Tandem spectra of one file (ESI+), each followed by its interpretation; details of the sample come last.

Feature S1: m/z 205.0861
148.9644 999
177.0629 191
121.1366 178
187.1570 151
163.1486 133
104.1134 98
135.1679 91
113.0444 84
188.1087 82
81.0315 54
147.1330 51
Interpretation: Best ion formula, uncertain: C12H13O3+. This scan alone may not settle the call. Much of the strong signal is not assigned to this ion. Elutes at 338 s.

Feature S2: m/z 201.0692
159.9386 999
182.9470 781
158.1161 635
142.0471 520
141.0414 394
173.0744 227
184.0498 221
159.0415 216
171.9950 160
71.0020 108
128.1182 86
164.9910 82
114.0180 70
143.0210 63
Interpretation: Losses from the precursor: CO to 173.0744. Formula: undetermined. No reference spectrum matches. Elutes at 339 s.

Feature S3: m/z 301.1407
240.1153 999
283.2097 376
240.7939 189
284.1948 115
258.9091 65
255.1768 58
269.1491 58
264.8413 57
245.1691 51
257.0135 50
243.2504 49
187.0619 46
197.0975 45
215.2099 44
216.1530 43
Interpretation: Best ion formula, uncertain: C16H22NaO4+. This scan alone may not settle the call. Elutes at 345 s.

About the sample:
Instrument: LTQ Velos ETD
Study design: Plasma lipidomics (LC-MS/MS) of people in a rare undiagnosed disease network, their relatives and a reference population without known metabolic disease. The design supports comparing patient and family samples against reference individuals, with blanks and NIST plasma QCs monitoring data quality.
Method: LC-MS/MS lipidomics positive mode
Run type: blank
Project: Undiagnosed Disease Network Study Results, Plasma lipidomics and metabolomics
